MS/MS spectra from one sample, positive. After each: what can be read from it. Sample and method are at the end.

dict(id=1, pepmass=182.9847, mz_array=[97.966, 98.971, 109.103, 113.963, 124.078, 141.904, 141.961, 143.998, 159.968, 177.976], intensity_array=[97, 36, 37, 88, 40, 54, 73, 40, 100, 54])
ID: Likely inorganic or metal-containing ion. A better scan would help confirm this. Confidence 0.78. It comes off at 0.8 min.

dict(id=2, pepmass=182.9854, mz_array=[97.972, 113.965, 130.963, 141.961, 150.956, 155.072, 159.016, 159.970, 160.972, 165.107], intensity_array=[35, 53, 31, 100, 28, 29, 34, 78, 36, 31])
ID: Likely inorganic or metal-containing ion. A better scan would help confirm this. Confidence 0.78. It comes off at 0.9 min.

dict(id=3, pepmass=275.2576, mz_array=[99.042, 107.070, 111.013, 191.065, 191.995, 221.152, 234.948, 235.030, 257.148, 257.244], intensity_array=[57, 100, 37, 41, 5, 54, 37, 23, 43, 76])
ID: Ion formula probably C16H35O3+. This ion alone may not settle the call. Some main peaks are unassigned, so the spectrum may be mixed. It comes off at 0.9 min.

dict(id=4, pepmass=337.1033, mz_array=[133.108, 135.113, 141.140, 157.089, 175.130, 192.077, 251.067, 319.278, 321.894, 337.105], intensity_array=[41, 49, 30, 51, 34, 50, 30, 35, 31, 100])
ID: Ion formula probably C18H18NaO5+. This ion alone may not settle the call. Some main peaks are unassigned, so the spectrum may be mixed. It comes off at 1.1 min.

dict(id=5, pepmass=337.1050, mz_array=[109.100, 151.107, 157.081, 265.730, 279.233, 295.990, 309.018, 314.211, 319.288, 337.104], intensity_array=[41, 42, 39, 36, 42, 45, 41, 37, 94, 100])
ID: Composition C18H18NaO5+; not identified further. This ion alone may not settle the call. Some main peaks are unassigned, so the spectrum may be mixed. It comes off at 1.1 min.

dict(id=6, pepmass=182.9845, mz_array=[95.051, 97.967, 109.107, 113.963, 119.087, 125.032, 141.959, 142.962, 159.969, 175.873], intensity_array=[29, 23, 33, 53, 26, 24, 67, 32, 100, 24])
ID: Likely inorganic or metal-containing ion. A better scan would help confirm this. Confidence 0.76. It comes off at 1.2 min.

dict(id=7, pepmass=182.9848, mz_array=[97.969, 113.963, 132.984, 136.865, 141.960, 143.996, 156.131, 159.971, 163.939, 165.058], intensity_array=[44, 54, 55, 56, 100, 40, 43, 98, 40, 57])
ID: Likely inorganic or metal-containing ion. A better scan would help confirm this. Confidence 0.78. It comes off at 1.2 min.

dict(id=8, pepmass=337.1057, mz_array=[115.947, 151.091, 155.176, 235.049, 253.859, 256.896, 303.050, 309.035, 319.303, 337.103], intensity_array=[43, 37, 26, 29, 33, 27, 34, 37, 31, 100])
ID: Composition C18H18NaO5+; not identified further. This ion alone may not settle the call. Some main peaks are unassigned, so the spectrum may be mixed. It comes off at 1.3 min.

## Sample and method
Study organism: Homo sapiens
MS platform: maXis
Material: personal beauty product
Method: UPLC-Q-TOF maXis positive mode
Data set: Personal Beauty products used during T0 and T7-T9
